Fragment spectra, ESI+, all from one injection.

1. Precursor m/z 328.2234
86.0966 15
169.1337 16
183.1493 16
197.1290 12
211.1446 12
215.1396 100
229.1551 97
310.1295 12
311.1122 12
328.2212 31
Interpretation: By mass alone: 169.1337 C9H17N2O+, 86.0966 C5H12N+. Retention time: 3.5 min.

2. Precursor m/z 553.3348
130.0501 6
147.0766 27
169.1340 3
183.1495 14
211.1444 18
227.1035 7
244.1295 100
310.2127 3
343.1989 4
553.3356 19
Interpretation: By mass alone: 147.0766 C5H11N2O3+, 130.0501 C5H8NO3+. Retention time: 3.6 min.

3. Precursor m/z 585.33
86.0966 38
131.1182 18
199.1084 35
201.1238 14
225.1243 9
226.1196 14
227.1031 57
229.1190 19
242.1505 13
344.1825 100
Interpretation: By mass alone: 131.1182 C6H15N2O+, 86.0966 C5H12N+. Retention time: 3.6 min.

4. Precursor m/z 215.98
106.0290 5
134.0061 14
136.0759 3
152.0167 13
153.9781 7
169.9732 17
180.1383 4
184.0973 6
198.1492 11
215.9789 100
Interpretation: No annotation. Retention time: 3.6 min.

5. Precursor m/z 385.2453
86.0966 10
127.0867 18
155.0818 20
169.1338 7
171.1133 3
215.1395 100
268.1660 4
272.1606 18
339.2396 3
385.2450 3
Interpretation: By mass alone: 155.0818 C7H11N2O2+, 127.0867 C6H11N2O+, 86.0966 C5H12N+. Retention time: 3.6 min.

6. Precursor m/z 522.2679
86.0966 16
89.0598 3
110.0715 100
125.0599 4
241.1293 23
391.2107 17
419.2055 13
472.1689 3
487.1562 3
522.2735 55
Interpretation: By mass alone: 110.0715 C5H8N3+, 86.0966 C5H12N+. Retention time: 3.6 min.

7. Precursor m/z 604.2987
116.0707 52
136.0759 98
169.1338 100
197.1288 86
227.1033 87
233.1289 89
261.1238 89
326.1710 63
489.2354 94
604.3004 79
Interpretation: By mass alone: 169.1338 C9H17N2O+, 136.0759 C8H10NO+, 116.0707 C5H10NO2+. Retention time: 3.7 min.

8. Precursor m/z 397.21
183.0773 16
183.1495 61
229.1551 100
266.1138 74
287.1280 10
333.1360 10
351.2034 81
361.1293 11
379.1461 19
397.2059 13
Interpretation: No annotation. Retention time: 3.8 min.

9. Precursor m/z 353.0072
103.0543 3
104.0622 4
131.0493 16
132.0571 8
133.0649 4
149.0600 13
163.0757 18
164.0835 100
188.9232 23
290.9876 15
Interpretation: Not annotated. Retention time: 3.8 min.

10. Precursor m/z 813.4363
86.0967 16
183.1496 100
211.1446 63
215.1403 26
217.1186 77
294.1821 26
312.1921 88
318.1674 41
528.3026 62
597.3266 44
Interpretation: By mass alone: 86.0967 C5H12N+. Retention time: 3.9 min.

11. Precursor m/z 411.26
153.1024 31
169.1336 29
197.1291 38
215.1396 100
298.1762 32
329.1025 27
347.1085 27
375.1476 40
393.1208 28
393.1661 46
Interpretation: By mass alone: 169.1336 C9H17N2O+, 153.1024 C8H13N2O+. Retention time: 4.0 min.

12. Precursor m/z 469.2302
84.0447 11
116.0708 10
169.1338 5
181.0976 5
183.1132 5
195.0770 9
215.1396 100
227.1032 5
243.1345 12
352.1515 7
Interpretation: By mass alone: 169.1338 C9H17N2O+, 116.0708 C5H10NO2+, 84.0447 C4H6NO+. Retention time: 4.0 min.

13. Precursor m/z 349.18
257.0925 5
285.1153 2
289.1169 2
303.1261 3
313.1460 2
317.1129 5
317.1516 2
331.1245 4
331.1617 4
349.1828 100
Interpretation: Unknown. Retention time: 4.0 min.

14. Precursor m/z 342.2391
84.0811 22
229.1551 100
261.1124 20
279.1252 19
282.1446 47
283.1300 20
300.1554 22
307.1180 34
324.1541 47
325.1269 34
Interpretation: By mass alone: 84.0811 C5H10N+. Retention time: 4.1 min.

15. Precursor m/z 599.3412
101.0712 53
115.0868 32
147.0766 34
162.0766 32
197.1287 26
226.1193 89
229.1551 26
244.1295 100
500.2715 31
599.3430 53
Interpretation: By mass alone: 162.0766 C6H12NO4+, 147.0766 C5H11N2O3+, 101.0712 C4H9N2O+. Retention time: 4.1 min.

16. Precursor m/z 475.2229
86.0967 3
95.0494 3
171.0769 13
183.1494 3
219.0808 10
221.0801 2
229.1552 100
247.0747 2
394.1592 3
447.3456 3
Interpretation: By mass alone: 171.0769 C7H11N2O3+. Retention time: 4.2 min.

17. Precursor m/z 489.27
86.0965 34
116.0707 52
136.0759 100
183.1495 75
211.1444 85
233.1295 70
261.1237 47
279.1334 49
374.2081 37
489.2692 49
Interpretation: By mass alone: 136.0759 C8H10NO+, 116.0707 C5H10NO2+, 86.0965 C5H12N+. Retention time: 4.3 min.

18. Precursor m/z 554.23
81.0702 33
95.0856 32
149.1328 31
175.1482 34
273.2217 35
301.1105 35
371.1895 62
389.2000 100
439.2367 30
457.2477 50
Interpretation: By mass alone: 149.1328 C11H17+, 95.0856 C7H11+, 81.0702 C6H9+. Retention time: 4.3 min.

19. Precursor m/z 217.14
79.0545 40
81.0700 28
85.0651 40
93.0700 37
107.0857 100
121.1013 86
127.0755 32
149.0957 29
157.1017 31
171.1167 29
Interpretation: Not annotated. Retention time: 4.4 min.

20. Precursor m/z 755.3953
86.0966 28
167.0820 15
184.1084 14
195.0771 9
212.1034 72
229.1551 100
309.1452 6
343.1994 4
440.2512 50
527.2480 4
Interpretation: By mass alone: 167.0820 C8H11N2O2+, 86.0966 C5H12N+. Retention time: 4.5 min.

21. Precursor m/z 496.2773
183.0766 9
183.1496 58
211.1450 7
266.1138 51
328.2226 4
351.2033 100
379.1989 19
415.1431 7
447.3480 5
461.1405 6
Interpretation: No confident match or formula. Retention time: 4.5 min.

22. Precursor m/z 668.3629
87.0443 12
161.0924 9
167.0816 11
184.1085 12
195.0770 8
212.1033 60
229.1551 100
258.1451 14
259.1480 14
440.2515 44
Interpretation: By mass alone: 167.0816 C8H11N2O2+, 161.0924 C6H13N2O3+, 87.0443 C4H7O2+. Retention time: 4.5 min.

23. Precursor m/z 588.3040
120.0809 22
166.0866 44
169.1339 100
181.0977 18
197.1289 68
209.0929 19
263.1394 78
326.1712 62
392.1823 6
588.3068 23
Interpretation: By mass alone: 169.1339 C9H17N2O+, 166.0866 C9H12NO2+, 120.0809 C8H10N+. Retention time: 4.6 min.

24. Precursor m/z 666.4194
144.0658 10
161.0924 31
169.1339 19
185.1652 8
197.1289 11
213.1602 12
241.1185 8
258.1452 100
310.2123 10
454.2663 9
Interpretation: By mass alone: 169.1339 C9H17N2O+, 161.0924 C6H13N2O3+, 144.0658 C6H10NO3+. Retention time: 4.6 min.

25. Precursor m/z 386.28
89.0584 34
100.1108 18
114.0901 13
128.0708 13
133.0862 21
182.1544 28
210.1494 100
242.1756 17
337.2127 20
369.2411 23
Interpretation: By mass alone: 133.0862 C6H13O3+, 128.0708 C6H10NO2+. Retention time: 4.7 min.

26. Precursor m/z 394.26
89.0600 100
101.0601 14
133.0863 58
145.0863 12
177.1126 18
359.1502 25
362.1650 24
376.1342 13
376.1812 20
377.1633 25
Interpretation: By mass alone: 133.0863 C6H13O3+, 101.0601 C5H9O2+, 89.0600 C4H9O2+. Retention time: 4.8 min.

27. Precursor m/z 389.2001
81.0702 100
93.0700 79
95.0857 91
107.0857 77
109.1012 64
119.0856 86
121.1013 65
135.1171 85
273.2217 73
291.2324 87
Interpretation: By mass alone: 119.0856 C9H11+, 95.0857 C7H11+, 81.0702 C6H9+. Retention time: 5.0 min.

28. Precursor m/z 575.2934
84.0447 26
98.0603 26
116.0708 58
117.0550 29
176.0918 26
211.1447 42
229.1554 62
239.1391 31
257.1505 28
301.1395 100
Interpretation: By mass alone: 117.0550 C5H9O3+, 116.0708 C5H10NO2+, 98.0603 C5H8NO+. Retention time: 5.1 min.

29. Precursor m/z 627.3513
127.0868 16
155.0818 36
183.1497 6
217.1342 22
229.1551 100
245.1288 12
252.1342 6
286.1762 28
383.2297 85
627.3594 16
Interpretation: By mass alone: 155.0818 C7H11N2O2+, 127.0868 C6H11N2O+. Retention time: 5.1 min.

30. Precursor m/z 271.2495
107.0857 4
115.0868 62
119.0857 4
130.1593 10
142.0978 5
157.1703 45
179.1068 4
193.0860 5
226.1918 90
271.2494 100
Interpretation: By mass alone: 157.1703 C9H21N2+, 130.1593 C8H20N+, 115.0868 C5H11N2O+. Retention time: 5.2 min.

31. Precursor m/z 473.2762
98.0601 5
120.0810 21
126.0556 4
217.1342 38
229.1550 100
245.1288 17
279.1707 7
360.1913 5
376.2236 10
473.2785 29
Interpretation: By mass alone: 120.0810 C8H10N+, 98.0601 C5H8NO+. Retention time: 5.2 min.

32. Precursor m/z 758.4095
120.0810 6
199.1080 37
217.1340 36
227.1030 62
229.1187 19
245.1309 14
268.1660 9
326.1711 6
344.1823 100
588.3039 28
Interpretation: By mass alone: 120.0810 C8H10N+. Retention time: 5.2 min.

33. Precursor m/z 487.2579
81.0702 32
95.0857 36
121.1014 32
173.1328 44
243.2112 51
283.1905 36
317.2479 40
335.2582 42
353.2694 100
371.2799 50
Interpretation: By mass alone: 173.1328 C13H17+, 121.1014 C9H13+, 95.0857 C7H11+. Retention time: 5.2 min.

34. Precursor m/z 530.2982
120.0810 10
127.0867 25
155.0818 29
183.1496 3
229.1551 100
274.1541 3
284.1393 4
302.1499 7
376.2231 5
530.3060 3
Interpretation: By mass alone: 155.0818 C7H11N2O2+, 127.0867 C6H11N2O+, 120.0810 C8H10N+. Retention time: 5.4 min.

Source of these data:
Source given for the study: environmental samples
Instrument: Q Exactive
Study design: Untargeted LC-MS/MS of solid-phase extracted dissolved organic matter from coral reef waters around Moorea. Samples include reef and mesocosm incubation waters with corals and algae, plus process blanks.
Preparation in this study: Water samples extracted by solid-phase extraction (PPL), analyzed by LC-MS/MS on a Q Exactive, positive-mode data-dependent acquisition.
Extract: solid-phase extraction (PPL)
Setting: coral reef, Moorea
Material: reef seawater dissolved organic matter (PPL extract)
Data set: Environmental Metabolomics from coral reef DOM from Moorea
